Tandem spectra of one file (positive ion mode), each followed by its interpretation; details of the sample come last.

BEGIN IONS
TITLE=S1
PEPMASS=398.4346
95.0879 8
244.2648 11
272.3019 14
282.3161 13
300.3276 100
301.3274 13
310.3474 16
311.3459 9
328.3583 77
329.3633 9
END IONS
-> Best ion formula, uncertain: C26H56NO+. This scan alone may not settle the call. RT = 590 s.
Fragment ions: 244.2648 C15H34NO+; 282.3161 C19H40N+; 300.3276 C19H42NO+ (loss of C7H14); 310.3474 C21H44N+ (loss of C5H12O); 328.3583 C21H46NO+ (loss of C5H10)

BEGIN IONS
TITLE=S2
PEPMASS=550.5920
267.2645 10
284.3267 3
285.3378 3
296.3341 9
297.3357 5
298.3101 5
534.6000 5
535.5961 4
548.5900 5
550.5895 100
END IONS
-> Best ion formula, uncertain: C37H76NO+. This scan alone may not settle the call. RT = 479 s

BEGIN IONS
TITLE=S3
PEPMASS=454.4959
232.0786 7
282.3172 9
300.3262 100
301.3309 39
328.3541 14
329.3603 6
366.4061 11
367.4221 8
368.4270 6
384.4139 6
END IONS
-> Best ion formula, uncertain: C30H64NO+. This scan alone may not settle the call. RT = 719 s.
Fragment ions: 282.3172 C19H40N+; 300.3262 C19H42NO+; 368.4270 C25H54N+ (loss of C5H10O)

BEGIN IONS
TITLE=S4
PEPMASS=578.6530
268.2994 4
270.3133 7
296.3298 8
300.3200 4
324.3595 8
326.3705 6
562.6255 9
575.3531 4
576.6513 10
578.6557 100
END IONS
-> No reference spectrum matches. No formula scored well. RT = 523 s

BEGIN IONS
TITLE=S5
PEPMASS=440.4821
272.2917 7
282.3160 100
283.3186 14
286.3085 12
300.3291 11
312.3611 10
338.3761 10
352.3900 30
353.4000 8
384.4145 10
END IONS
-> Best ion formula, uncertain: C29H62NO+. This scan alone may not settle the call. RT = 618 s.
Fragment ions: 282.3160 C19H40N+

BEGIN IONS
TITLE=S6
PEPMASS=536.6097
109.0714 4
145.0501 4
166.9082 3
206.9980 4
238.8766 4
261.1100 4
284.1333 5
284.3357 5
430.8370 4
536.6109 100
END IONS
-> Best ion formula, uncertain: C37H78N+. This scan alone may not settle the call. RT = 389 s

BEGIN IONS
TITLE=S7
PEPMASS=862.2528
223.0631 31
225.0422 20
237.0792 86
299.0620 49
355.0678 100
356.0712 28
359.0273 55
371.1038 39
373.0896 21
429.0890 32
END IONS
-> Reads as siloxane background ion. RT = 615 s

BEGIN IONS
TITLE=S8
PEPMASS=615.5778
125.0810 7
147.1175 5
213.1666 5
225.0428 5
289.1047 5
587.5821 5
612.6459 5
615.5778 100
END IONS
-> The ion is C38H76N2NaO2+. This ion alone may not settle the call. RT = 572 s

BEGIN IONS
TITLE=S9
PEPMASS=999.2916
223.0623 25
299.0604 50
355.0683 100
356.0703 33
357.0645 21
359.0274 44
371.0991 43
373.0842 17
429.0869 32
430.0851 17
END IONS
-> Reads as siloxane background ion. RT = 623 s

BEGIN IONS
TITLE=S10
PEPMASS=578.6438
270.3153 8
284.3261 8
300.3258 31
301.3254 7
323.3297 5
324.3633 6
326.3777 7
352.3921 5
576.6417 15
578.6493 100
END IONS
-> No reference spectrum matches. No formula scored well. RT = 696 s

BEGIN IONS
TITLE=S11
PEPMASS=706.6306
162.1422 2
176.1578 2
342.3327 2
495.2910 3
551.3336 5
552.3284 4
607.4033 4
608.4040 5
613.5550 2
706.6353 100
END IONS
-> The ion is C42H85NNaO5+. This ion alone may not settle the call. RT = 552 s

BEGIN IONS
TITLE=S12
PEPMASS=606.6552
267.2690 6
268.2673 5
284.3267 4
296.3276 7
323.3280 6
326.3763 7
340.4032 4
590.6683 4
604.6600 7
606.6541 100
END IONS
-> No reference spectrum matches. No formula scored well. RT = 511 s

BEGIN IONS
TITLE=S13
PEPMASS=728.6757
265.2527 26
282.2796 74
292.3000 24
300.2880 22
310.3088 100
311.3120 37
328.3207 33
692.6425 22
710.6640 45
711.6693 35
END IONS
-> Best ion formula, uncertain: C44H90NO6+. RT = 570 s

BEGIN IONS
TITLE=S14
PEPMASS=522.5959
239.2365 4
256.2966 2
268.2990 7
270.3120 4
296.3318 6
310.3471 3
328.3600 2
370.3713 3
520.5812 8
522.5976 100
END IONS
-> The ion is C36H76N+. RT = 611 s

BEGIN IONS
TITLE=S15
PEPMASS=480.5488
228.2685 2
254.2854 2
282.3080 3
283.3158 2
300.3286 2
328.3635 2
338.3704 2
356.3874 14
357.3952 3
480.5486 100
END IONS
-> Best ion formula, uncertain: C33H70N+. This scan alone may not settle the call. RT = 667 s

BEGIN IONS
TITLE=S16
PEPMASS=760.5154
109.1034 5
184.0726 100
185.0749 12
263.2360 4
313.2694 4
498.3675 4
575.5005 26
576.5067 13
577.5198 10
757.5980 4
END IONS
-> Best ion formula, uncertain: C40H75NO10P+. This scan alone may not settle the call. RT = 528 s.
Fragment ions: 184.0726 C5H15NO4P+; 263.2360 C18H31O+; 577.5198 C37H69O4+

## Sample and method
Acquired on: maXis
Study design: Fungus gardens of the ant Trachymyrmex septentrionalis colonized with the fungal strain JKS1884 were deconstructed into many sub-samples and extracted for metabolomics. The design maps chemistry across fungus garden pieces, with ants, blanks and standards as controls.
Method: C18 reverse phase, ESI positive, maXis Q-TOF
Run type: blank
Dataset: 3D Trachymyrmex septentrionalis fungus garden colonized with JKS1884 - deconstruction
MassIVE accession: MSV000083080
